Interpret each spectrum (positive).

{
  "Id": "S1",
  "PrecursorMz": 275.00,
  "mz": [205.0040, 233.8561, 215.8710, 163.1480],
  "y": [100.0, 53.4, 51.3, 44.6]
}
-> Reads as inorganic or metal-containing ion. A better scan would help confirm this. Elutes at 18.4 min.

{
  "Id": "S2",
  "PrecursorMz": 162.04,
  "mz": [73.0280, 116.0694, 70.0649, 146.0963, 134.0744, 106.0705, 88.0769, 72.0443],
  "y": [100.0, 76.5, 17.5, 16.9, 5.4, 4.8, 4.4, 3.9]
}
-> Low-mass fragments fit 73.0280 C3H5O2+. Formula: undetermined. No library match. Elutes at 18.4 min.

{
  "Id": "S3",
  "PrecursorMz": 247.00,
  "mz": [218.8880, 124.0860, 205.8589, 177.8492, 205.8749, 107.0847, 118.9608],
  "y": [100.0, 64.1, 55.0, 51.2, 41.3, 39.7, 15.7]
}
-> Reads as inorganic or metal-containing ion. Elutes at 18.4 min.

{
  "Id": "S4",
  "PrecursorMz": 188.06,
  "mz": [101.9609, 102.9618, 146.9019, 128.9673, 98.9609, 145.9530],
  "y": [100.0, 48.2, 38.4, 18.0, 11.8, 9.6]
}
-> Reads as inorganic or metal-containing ion. Elutes at 18.4 min.

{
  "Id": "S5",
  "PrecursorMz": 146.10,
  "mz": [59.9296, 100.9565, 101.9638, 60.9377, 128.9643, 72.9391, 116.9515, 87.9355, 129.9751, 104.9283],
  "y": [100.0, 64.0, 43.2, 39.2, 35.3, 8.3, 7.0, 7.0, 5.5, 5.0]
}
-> Reads as inorganic or metal-containing ion. Elutes at 18.5 min.

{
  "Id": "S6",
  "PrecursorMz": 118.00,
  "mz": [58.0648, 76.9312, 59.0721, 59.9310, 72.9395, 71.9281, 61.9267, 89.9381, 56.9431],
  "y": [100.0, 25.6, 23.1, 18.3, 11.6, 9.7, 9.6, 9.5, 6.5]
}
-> Reads as inorganic or metal-containing ion. A better scan would help confirm this. Elutes at 18.5 min.

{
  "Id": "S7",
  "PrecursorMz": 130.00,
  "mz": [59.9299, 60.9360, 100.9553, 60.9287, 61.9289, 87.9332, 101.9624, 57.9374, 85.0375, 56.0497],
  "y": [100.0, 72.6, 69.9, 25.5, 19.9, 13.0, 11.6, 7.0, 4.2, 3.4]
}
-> Reads as inorganic or metal-containing ion. Elutes at 18.4 min.

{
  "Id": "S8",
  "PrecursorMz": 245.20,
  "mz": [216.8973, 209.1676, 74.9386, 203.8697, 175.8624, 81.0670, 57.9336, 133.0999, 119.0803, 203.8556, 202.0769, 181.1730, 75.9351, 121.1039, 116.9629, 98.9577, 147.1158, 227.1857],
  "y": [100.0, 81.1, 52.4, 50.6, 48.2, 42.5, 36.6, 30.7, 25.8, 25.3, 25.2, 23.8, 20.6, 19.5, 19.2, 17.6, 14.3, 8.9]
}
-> Reads as inorganic or metal-containing ion. A better scan would help confirm this. Elutes at 18.4 min.

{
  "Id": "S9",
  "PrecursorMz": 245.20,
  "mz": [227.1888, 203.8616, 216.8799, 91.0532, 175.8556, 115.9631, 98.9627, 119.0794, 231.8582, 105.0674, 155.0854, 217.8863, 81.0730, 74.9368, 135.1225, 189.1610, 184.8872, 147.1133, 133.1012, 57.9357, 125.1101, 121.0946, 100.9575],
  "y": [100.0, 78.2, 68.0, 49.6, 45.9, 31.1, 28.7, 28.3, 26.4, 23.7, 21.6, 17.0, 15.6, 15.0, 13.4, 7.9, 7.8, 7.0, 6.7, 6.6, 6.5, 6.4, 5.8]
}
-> Reads as inorganic or metal-containing ion. A better scan would help confirm this. Elutes at 18.5 min.

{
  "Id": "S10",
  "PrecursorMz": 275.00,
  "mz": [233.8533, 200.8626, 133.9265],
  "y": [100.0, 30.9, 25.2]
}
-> Reads as inorganic or metal-containing ion. Elutes at 18.5 min.

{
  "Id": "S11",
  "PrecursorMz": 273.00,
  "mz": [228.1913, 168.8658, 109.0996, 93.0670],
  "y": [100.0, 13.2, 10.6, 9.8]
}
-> Reads as inorganic or metal-containing ion. A better scan would help confirm this. Elutes at 18.4 min.

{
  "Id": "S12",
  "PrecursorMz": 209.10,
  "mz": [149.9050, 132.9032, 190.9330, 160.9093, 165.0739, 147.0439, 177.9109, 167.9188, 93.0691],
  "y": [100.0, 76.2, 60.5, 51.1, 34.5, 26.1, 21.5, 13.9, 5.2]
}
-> Reads as inorganic or metal-containing ion. Elutes at 18.4 min.

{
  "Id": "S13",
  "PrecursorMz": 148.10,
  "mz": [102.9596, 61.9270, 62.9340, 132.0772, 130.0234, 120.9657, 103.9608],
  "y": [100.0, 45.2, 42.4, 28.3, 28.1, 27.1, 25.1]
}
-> Reads as inorganic or metal-containing ion. A better scan would help confirm this. Elutes at 18.4 min.

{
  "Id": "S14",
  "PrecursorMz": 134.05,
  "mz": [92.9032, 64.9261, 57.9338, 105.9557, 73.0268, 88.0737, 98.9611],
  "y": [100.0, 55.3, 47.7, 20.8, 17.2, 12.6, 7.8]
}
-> Reads as inorganic or metal-containing ion. Elutes at 18.4 min.

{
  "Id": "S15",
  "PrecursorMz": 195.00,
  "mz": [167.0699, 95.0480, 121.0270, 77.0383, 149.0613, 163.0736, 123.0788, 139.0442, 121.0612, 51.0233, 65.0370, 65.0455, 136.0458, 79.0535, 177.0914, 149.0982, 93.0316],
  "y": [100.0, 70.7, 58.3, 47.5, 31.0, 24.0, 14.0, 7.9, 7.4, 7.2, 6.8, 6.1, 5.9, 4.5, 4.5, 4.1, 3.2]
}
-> Formula: undetermined. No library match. Elutes at 18.4 min.

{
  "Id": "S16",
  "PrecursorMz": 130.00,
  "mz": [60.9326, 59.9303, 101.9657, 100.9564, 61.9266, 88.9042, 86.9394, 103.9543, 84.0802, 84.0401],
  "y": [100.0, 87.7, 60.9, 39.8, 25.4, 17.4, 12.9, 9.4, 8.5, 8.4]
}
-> Reads as inorganic or metal-containing ion. Elutes at 18.5 min.

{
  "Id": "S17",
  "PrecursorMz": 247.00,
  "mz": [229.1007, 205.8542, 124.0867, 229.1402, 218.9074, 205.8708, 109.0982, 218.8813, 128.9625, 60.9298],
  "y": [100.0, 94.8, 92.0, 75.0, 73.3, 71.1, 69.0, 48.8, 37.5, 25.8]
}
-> Reads as inorganic or metal-containing ion. A better scan would help confirm this. Elutes at 18.5 min.

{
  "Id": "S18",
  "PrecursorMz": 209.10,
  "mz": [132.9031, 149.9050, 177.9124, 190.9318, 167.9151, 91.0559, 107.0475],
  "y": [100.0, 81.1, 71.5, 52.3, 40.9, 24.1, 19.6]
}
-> Reads as inorganic or metal-containing ion. Elutes at 18.5 min.

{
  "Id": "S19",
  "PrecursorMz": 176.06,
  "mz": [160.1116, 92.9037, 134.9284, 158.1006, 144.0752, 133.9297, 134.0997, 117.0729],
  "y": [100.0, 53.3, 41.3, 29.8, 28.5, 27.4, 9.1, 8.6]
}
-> Reads as inorganic or metal-containing ion. A better scan would help confirm this. Elutes at 18.4 min.

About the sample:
Organism or sample type: Mus musculus
MS platform: ABI Sciex 5600 TripleTOF
Study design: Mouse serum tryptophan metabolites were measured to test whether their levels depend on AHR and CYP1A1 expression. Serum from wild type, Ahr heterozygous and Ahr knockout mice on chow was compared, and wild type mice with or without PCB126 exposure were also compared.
Material: serum
Genotype: Ahr heterozygous (Ahr+/-)
Treatment: none (chow diet)
Sample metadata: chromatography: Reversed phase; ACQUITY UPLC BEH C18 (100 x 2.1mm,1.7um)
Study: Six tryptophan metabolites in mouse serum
